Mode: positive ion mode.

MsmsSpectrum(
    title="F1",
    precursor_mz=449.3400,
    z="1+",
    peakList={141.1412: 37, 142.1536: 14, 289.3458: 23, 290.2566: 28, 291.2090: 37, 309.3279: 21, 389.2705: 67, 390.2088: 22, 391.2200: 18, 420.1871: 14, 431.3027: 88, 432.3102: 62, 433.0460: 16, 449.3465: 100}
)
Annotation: Tentative formulas, best first: C26H45N2O4+, score 0.20. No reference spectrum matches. Elutes at 89.0 min.

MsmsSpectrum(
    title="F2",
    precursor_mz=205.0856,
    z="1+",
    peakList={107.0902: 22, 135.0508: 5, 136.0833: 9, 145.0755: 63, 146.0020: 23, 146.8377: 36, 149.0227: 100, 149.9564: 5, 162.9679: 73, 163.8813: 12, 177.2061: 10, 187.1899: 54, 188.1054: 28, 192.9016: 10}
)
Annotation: Tentative composition C12H13O3+. Some main peaks are unassigned, so the spectrum may be mixed. Elutes at 88.6 min.

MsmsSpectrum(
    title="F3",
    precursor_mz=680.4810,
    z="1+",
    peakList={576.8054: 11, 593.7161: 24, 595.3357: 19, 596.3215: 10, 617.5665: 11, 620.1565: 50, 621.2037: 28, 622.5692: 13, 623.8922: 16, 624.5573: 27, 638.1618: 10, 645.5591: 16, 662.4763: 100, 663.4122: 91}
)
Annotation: The ion is C42H67NO4P+. This ion alone may not settle the call. Elutes at 87.6 min.

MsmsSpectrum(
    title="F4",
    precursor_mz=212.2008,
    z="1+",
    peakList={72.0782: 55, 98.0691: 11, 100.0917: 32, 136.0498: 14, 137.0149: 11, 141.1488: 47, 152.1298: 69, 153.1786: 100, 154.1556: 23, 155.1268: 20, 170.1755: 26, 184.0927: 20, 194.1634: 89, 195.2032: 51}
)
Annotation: Tentative composition C13H26NO+. Some main peaks are unassigned, so the spectrum may be mixed. Elutes at 88.2 min.

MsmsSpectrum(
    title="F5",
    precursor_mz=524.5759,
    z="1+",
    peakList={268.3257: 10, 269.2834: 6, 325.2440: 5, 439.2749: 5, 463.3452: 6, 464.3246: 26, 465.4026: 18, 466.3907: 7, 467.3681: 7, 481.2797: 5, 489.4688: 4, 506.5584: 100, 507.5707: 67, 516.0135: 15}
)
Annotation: Tentative composition C35H74NO+. Elutes at 86.8 min.

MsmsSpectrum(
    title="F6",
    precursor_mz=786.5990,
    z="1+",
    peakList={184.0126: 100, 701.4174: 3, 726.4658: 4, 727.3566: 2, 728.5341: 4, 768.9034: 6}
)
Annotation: Tentative composition C44H85NO8P+. Class: Glycerophospholipids. Elutes at 88.7 min.

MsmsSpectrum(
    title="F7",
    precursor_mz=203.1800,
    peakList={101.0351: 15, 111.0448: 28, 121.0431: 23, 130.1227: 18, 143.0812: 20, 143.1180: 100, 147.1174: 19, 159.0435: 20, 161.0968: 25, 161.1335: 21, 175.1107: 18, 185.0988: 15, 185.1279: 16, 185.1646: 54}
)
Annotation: Mass differences fit C3H6 to 161.1335, C4H8 to 147.1174. Fragments with one fitting formula: 161.1335 C12H17+, 147.1174 C11H15+. Formula: undetermined. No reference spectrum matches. Elutes at 88.6 min.

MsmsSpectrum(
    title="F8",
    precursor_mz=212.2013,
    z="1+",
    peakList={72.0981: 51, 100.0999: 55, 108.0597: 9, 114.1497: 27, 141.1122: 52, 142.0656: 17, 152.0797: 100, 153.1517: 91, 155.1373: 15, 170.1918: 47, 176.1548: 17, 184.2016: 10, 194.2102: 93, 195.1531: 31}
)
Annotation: Tentative composition C13H26NO+. Some main peaks are unassigned, so the spectrum may be mixed. Elutes at 86.0 min.

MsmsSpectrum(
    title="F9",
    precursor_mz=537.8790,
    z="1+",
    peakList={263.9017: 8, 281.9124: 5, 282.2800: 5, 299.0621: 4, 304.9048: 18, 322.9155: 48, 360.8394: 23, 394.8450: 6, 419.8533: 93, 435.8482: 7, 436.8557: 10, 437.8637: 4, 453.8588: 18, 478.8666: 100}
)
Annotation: Reads as inorganic or metal-containing ion. Elutes at 88.2 min.

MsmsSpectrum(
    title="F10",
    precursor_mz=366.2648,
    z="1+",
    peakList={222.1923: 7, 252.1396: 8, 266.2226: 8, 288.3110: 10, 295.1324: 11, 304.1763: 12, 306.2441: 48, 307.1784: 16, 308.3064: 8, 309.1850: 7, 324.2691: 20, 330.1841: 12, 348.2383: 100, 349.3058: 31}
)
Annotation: Tentative composition C21H36NO4+. Elutes at 87.1 min.

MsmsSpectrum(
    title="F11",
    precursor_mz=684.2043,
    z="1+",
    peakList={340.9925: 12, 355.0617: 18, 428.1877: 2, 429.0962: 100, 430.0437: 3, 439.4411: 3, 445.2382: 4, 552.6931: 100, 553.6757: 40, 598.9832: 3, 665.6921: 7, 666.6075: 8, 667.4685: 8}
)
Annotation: Reads as siloxane background ion. A better scan would help confirm this. Elutes at 86.4 min.

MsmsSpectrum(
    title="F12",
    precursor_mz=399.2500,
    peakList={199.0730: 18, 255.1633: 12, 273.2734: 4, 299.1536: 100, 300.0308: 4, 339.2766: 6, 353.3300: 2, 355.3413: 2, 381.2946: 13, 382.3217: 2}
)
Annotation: The ion is C18H40O7P+. A better scan would help confirm this. Some main peaks are unassigned, so the spectrum may be mixed. Elutes at 89.7 min.

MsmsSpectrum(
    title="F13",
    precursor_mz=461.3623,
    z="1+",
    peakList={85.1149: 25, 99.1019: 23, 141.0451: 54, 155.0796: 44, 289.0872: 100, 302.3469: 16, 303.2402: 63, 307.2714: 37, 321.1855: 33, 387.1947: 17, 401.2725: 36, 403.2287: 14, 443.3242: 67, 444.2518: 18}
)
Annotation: Tentative composition C29H49O4+. A better scan would help confirm this. Some main peaks are unassigned, so the spectrum may be mixed. Elutes at 88.2 min.

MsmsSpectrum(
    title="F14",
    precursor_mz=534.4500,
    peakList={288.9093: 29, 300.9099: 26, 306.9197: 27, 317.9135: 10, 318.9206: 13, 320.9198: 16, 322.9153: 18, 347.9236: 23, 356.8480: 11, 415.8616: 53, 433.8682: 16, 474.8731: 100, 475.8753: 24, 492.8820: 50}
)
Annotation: Tentative composition C33H60NO4+. A better scan would help confirm this. Elutes at 88.7 min.

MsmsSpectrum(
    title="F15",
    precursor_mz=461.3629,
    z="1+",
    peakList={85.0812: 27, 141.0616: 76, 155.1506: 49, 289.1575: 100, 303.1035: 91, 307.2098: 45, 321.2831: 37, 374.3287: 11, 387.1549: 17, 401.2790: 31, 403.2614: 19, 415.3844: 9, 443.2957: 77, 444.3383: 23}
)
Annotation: Tentative composition C29H49O4+. A better scan would help confirm this. Some main peaks are unassigned, so the spectrum may be mixed. Elutes at 86.0 min.

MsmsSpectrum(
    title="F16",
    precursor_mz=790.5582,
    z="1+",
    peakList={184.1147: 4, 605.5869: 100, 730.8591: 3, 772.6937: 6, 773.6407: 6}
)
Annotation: The ion is C42H81NO10P+. Class: Glycerophospholipids. A better scan would help confirm this. Elutes at 88.4 min.
Peaks: 605.5869 = C40H77O3+

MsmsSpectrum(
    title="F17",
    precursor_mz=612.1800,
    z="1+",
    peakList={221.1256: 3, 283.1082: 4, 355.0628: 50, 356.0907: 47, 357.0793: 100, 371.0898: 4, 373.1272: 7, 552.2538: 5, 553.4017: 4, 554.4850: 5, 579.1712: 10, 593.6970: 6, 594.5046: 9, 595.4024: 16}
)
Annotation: Reads as siloxane background ion. A better scan would help confirm this. Elutes at 87.2 min.

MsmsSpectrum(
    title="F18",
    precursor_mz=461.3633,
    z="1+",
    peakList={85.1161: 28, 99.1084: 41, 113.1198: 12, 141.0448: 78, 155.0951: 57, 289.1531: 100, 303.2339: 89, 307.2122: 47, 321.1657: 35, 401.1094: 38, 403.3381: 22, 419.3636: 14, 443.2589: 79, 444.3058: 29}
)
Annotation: Tentative composition C29H49O4+. A better scan would help confirm this. Some main peaks are unassigned, so the spectrum may be mixed. Elutes at 87.1 min.

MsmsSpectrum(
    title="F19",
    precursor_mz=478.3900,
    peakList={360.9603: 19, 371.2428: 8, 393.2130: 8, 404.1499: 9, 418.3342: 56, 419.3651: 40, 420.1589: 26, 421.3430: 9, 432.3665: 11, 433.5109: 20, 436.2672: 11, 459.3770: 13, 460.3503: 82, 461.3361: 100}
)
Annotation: Tentative composition C29H52NO4+. A better scan would help confirm this. Some main peaks are unassigned, so the spectrum may be mixed. Elutes at 88.7 min.

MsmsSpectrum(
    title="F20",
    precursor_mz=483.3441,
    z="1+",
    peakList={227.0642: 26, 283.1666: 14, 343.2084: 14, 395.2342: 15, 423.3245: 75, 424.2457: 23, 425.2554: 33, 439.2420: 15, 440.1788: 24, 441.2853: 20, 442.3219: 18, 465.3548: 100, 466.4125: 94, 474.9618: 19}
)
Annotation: Tentative composition C29H48NaO4+. This ion alone may not settle the call. Elutes at 87.5 min.

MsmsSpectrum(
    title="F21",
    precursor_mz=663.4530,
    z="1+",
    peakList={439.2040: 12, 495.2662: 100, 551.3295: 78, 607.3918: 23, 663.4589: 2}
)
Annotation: Likely Tris(2,4-di-tert-butylphenyl)phosphate, CC(C)(C)c1ccc(OP(=O)(Oc2ccc(C(C)(C)C)cc2C(C)(C)C)Oc2ccc(C(C)(C)C)cc2C(C)(C)C)c(C(C)(C)C)c1 (C42H63O4P, [M+H]+). Class: Organic phosphoric acids and derivatives. Elutes at 88.7 min.
Peaks: 439.2040 = C26H32O4P+; 495.2662 = C30H40O4P+; 551.3295 = C34H48O4P+; 607.3918 = C38H56O4P+ (loss of C4H8); 663.4589 = C42H64O4P+ (precursor)
Structure candidates for C42H63O4P [M+H]+, most likely first: Tris(2,4-di-tert-butylphenyl)phosphate, CC(C)(C)c1ccc(OP(=O)(Oc2ccc(C(C)(C)C)cc2C(C)(C)C)Oc2ccc(C(C)(C)C)cc2C(C)(C)C)c(C(C)(C)C)c1 80%; tris(3,5-ditert-butylphenyl) phosphate, CC(C)(C)c1cc(OP(=O)(Oc2cc(C(C)(C)C)cc(C(C)(C)C)c2)Oc2cc(C(C)(C)C)cc(C(C)(C)C)c2)cc(C(C)(C)C)c1 4%; not listed 16%

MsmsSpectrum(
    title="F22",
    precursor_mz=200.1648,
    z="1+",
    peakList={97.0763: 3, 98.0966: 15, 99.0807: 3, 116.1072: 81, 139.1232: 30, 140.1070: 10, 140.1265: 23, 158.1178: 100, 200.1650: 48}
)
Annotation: Likely formula C11H21NO2 ([M+H]+, ion C11H22NO2+). Elutes at 86.6 min.
Peaks: 98.0966 = C6H12N+; 116.1072 = C6H14NO+ (loss of C5H8O); 140.1070 = C8H14NO+ (loss of C3H8O); 158.1178 = C8H16NO2+ (loss of C3H6); 200.1650 = C11H22NO2+ (precursor)

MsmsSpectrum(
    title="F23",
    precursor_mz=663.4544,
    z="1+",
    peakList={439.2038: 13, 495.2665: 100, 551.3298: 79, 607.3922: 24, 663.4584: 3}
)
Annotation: Likely Tris(2,4-di-tert-butylphenyl)phosphate, CC(C)(C)c1ccc(OP(=O)(Oc2ccc(C(C)(C)C)cc2C(C)(C)C)Oc2ccc(C(C)(C)C)cc2C(C)(C)C)c(C(C)(C)C)c1 (C42H63O4P, [M+H]+). Class: Organic phosphoric acids and derivatives. Elutes at 86.6 min.
Peaks: 439.2038 = C26H32O4P+; 495.2665 = C30H40O4P+; 551.3298 = C34H48O4P+; 607.3922 = C38H56O4P+ (loss of C4H8); 663.4584 = C42H64O4P+ (precursor)
Structure candidates for C42H63O4P [M+H]+, most likely first: Tris(2,4-di-tert-butylphenyl)phosphate, CC(C)(C)c1ccc(OP(=O)(Oc2ccc(C(C)(C)C)cc2C(C)(C)C)Oc2ccc(C(C)(C)C)cc2C(C)(C)C)c(C(C)(C)C)c1 80%; tris(3,5-ditert-butylphenyl) phosphate, CC(C)(C)c1cc(OP(=O)(Oc2cc(C(C)(C)C)cc(C(C)(C)C)c2)Oc2cc(C(C)(C)C)cc(C(C)(C)C)c2)cc(C(C)(C)C)c1 4%; not listed 16%

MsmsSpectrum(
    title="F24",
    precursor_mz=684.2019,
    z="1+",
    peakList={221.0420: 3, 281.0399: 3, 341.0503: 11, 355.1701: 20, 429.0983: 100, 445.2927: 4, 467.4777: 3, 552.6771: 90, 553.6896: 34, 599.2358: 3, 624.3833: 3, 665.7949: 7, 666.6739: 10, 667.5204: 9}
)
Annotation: Reads as siloxane background ion. A better scan would help confirm this. Elutes at 89.9 min.

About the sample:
Organism: Homo sapiens
Acquired on: LTQ Orbitrap Velos
Preparation in this study: MPLEx chloroform/methanol extraction of cells; lipid (organic) phase dried and analysed by reversed-phase LC-MS/MS on LTQ Orbitrap Velos, positive mode, HSS T3 column.
Sample metadata: method: lipidomics, positive mode, LC-MS/MS, LTQ Orbitrap Velos; treatment: mock infection; material: primary human airway epithelial cells; time: 0 h; extract: MPLEx chloroform/methanol, lipid phase
Dataset: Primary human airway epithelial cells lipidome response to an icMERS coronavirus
